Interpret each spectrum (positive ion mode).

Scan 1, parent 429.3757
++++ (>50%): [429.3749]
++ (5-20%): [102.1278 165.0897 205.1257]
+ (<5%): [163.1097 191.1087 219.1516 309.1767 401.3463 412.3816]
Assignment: Ion formula probably C29H49O2+. This scan alone may not settle the call. RT = 7.7 min

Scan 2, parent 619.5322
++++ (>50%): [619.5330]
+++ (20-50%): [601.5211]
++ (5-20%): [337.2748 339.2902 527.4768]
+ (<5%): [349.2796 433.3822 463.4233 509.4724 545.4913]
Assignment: Ion formula probably C39H71O5+. RT = 7.7 min.
Peaks:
  619.5330 C39H71O5+ precursor
  601.5211 C39H69O4+
  509.4724 C36H61O+
  339.2902 C21H39O3+
  337.2748 C21H37O3+

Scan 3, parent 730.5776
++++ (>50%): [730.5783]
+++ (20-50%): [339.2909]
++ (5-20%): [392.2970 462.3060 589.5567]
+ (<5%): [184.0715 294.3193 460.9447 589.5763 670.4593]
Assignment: Losses from the precursor: C2H8NO4P to 589.5567. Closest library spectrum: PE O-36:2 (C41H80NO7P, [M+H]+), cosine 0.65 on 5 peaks; too weak to name it. RT = 7.8 min

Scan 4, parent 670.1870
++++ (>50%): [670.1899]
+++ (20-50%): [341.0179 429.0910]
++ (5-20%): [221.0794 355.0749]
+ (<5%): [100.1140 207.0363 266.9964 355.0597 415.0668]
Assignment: Likely siloxane background ion. Confidence 0.95. RT = 7.9 min

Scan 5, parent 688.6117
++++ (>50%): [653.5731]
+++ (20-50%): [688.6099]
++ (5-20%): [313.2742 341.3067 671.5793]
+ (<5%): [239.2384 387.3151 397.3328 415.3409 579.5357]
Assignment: Ion C40H82NO7+, likely [M+NH4]+ of C40H78O7; structure open. Class: Glycerolipids. Confidence 0.74. RT = 7.9 min.
Chance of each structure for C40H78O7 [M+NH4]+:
  11% CCCCCCCCCCCCCCCCCC(=O)OCC(COC(=O)CCCCCCCCCCCCCCC)OCC(O)CO
  3% CCCCCCCCCCCCCCCCCC(=O)OCC(CO)OC(CO)COC(=O)CCCCCCCCCCCCCCC
  86% not listed
Peaks:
  688.6099 C40H82NO7+ precursor
  653.5731 C40H77O6+
  579.5357 C37H71O4+
  341.3067 C21H41O3+
  313.2742 C19H37O3+

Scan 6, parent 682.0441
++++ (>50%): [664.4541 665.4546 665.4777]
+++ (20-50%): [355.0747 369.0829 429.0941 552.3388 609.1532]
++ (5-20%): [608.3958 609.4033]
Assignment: No annotation. RT = 8.0 min

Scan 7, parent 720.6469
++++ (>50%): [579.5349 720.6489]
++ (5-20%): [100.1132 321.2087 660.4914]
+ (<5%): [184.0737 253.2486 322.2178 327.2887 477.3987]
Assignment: Ion formula probably C45H86NO5+. This scan alone may not settle the call. Confidence 0.71. RT = 8.1 min.
Chance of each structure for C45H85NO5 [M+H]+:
  16% CCCCCCCCC=CCCCCCCCC(=O)OCC(COCCN(CC)CC)OC(=O)CCCCCCCC=CCCCCCCCC
  84% not listed
Peaks:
  720.6489 C45H86NO5+ precursor
  579.5349 C37H71O4+
  321.2087 C19H29O4+
  100.1132 C6H14N+

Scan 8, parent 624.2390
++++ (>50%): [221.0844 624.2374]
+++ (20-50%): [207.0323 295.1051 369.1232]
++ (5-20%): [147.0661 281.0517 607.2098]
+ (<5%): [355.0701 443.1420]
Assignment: Likely siloxane background ion. Confidence 0.95. RT = 8.1 min

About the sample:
Study design: Lipidomics of plasma, kidney, sciatic nerve and retina from control (db/m) and diabetic (db/db) mice. The study compares diabetic with control animals within each tissue to look at microvascular complications.
Sample: run type: pooled QC
Dataset: Metabolomics Workbench ST000672 - GNPS - Diabetic Microvascular Plasma/Tissue Comparison (part II)
MassIVE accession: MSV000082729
